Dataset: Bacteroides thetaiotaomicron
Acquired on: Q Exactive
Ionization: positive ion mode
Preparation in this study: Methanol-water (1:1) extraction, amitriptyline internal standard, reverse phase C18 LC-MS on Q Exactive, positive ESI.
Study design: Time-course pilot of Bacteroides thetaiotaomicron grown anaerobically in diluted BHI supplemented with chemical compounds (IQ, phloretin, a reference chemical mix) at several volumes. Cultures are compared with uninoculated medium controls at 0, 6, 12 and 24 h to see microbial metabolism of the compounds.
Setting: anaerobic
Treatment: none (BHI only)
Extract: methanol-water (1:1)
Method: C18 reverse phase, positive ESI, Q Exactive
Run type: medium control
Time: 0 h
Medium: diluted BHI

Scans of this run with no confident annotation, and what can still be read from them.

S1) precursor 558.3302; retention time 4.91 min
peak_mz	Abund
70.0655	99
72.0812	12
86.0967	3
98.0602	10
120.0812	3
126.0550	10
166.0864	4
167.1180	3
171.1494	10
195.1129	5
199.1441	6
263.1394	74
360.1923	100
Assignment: [M+H]+ of C29H43N5O6; probably CC(C)C(N)C(=O)NC(C(=O)N1CCCC1C(=O)N1CCCC1C(=O)NC(Cc1ccccc1)C(=O)O)C(C)C or a near isomer. Class: Polypeptides.
Possible structures for C29H43N5O6 [M+H]+ (probability): CC(C)C(N)C(=O)NC(C(=O)N1CCCC1C(=O)N1CCCC1C(=O)NC(Cc1ccccc1)C(=O)O)C(C)C (0.77) | other (0.23)
Assigned peaks: m/z 360.1923 C19H26N3O4+ | m/z 263.1394 C14H19N2O3+ | m/z 199.1441 C10H19N2O2+ | m/z 195.1129 C10H15N2O2+ | m/z 171.1494 C9H19N2O+ | m/z 126.0550 C6H8NO2+ | m/z 98.0602 C5H8NO+ | m/z 72.0812 C4H10N+ | m/z 70.0655 C4H8N+

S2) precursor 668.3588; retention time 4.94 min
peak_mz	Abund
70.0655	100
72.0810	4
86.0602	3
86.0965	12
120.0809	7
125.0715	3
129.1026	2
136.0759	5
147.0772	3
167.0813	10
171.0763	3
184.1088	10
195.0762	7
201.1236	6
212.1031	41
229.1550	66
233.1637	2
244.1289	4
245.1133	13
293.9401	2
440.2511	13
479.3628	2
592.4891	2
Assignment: Likely formula C30H49N7O10 ([M+H]+, ion C30H50N7O10+).
Assigned peaks: m/z 245.1133 C10H17N2O5+ | m/z 229.1550 C11H21N2O3+ | m/z 212.1031 C9H14N3O3+ | m/z 201.1236 C9H17N2O3+ | m/z 195.0762 C9H11N2O3+ | m/z 184.1088 C8H14N3O2+ | m/z 167.0813 C8H11N2O2+ | m/z 136.0759 C8H10NO+ | m/z 120.0809 C8H10N+ | m/z 86.0965 C5H12N+ | m/z 72.0810 C4H10N+ | m/z 70.0655 C4H8N+

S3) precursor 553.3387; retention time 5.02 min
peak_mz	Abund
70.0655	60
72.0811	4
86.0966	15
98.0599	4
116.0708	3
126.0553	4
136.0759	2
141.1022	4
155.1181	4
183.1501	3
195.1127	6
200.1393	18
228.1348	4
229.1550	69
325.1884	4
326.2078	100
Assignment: Fragments with one fitting formula: 86.0966 C5H12N+, 70.0655 C4H8N+. Possible markers: 70.0655 (proline immonium). Ranked ion formulas (unconfirmed): C31H45N4O5+, score 0.16.

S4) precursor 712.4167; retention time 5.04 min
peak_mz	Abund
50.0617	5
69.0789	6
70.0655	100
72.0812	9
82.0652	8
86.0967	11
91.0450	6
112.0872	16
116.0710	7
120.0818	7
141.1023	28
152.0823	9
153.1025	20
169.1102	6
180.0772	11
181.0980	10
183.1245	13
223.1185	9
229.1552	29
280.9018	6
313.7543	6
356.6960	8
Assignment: Fragments with one fitting formula: 153.1025 C8H13N2O+, 152.0823 C7H10N3O+, 141.1023 C7H13N2O+, 116.0710 C5H10NO2+, 112.0872 C5H10N3+, 86.0967 C5H12N+, 82.0652 C5H8N+, 72.0812 C4H10N+, 70.0655 C4H8N+. Possible markers: 70.0655 (proline immonium).

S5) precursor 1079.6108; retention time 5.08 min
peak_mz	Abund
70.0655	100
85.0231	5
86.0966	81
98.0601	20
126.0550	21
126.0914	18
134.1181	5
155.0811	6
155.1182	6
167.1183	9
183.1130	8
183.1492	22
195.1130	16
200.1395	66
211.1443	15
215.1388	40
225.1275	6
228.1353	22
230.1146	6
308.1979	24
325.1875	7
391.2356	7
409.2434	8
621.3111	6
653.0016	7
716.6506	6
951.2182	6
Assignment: Tentatively CCC(C)C(NC(=O)C(N)CC(N)=O)C(=O)N1CCCC1C(=O)N1CCCC1C(=O)NC(CC(C)C)C(=O)NC(C(=O)NC(CCC(N)=O)C(=O)NC(C(=O)N1CCCC1C(=O)NC(C(=O)O)C(C)C)C(C)O)C(C)O or a related isomer (C49H82N12O15, [M+H]+).
Possible structures for C49H82N12O15 [M+H]+ (probability): CCC(C)C(NC(=O)C(N)CC(N)=O)C(=O)N1CCCC1C(=O)N1CCCC1C(=O)NC(CC(C)C)C(=O)NC(C(=O)NC(CCC(N)=O)C(=O)NC(C(=O)N1CCCC1C(=O)NC(C(=O)O)C(C)C)C(C)O)C(C)O (0.25) | other (0.75)
Assigned peaks: m/z 325.1875 C15H25N4O4+ | m/z 308.1979 C16H26N3O3+ | m/z 228.1353 C10H18N3O3+ | m/z 225.1275 C16H17O+ | m/z 215.1388 C10H19N2O3+ | m/z 211.1443 C11H19N2O2+ | m/z 200.1395 C9H18N3O2+ | m/z 195.1130 C10H15N2O2+ | m/z 183.1492 C10H19N2O+ | m/z 183.1130 C9H15N2O2+ | m/z 167.1183 C9H15N2O+ | m/z 155.1182 C8H15N2O+ | m/z 155.0811 C7H11N2O2+ | m/z 134.1181 C6H16NO2+ | m/z 126.0914 C7H12NO+ | m/z 126.0550 C6H8NO2+ | m/z 98.0601 C5H8NO+ | m/z 86.0966 C5H12N+ | m/z 70.0655 C4H8N+

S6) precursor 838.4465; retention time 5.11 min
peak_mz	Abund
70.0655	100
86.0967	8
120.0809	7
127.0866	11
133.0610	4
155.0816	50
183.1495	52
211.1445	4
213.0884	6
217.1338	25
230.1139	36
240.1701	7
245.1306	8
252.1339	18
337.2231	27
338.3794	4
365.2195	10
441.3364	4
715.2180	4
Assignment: Tentatively CCC(C)C(NC(=O)C1CCCN1C(=O)CNC(=O)C1CCCN1C(=O)C(Cc1ccccc1)NC(=O)C1CCCN1)C(=O)N1CCCC1C(=O)NC(CC(N)=O)C(=O)O or a related isomer (C41H59N9O10, [M+H]+). Class: Peptidomimetics.
Possible structures for C41H59N9O10 [M+H]+ (probability): CCC(C)C(NC(=O)C1CCCN1C(=O)CNC(=O)C1CCCN1C(=O)C(Cc1ccccc1)NC(=O)C1CCCN1)C(=O)N1CCCC1C(=O)NC(CC(N)=O)C(=O)O (0.42) | CC(C)CC(NC(=O)C1CCCN1C(=O)CNC(=O)C1CCCN1C(=O)C(Cc1ccccc1)NC(=O)C1CCCN1)C(=O)N1CCCC1C(=O)NC(CC(N)=O)C(=O)O (in silico) (0.03) | other (0.55)
Assigned peaks: m/z 441.3364 C29H45O3+ | m/z 252.1339 C12H18N3O3+ | m/z 240.1701 C12H22N3O2+ | m/z 230.1139 C9H16N3O4+ | m/z 217.1338 C13H17N2O+ | m/z 213.0884 C10H9N6+ | m/z 183.1495 C10H19N2O+ | m/z 155.0816 C7H11N2O2+ | m/z 127.0866 C6H11N2O+ | m/z 120.0809 C8H10N+ | m/z 86.0967 C5H12N+ | m/z 70.0655 C4H8N+

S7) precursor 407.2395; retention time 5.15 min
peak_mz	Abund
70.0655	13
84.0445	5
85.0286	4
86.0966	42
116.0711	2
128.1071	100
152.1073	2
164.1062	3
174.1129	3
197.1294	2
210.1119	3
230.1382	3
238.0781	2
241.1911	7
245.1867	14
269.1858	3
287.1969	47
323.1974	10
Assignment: Neutral losses: C6H10O5 to 245.1867. Ranked ion formulas (unconfirmed): C18H35N2O8+, score 0.64. Assuming C18H35N2O8+: main product ions: 323.1974 C17H27N2O4+, 287.1969 C14H27N2O4+, 245.1867 C12H25N2O3+, 241.1911 C13H25N2O2+, 128.1071 C7H14NO+, 86.0966 C5H12N+, 85.0286 C4H5O2+, 84.0445 C4H6NO+, 70.0655 C4H8N+.

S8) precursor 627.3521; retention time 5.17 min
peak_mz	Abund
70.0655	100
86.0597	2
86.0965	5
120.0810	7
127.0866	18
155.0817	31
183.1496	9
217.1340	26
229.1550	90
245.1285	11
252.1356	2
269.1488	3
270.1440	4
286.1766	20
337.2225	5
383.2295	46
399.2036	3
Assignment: [M+H]+ of C32H46N6O7; probably Isoleucine, L-prolyl-phenylalanyl-prolylglycyl-prolyl-, CCC(C)C(NC(=O)C1CCCN1C(=O)CNC(=O)C1CCCN1C(=O)C(Cc1ccccc1)NC(=O)C1CCCN1)C(=O)O or a near isomer. Class: Polypeptides.
Possible structures for C32H46N6O7 [M+H]+ (probability): Isoleucine, L-prolyl-phenylalanyl-prolylglycyl-prolyl-, CCC(C)C(NC(=O)C1CCCN1C(=O)CNC(=O)C1CCCN1C(=O)C(Cc1ccccc1)NC(=O)C1CCCN1)C(=O)O (0.74) | other (0.26)
Assigned peaks: m/z 383.2295 C18H31N4O5+ | m/z 337.2225 C16H33O7+ | m/z 286.1766 C13H24N3O4+ | m/z 245.1285 C14H17N2O2+ | m/z 229.1550 C11H21N2O3+ | m/z 217.1340 C13H17N2O+ | m/z 183.1496 C10H19N2O+ | m/z 155.0817 C7H11N2O2+ | m/z 127.0866 C6H11N2O+ | m/z 120.0810 C8H10N+ | m/z 86.0965 C5H12N+ | m/z 70.0655 C4H8N+
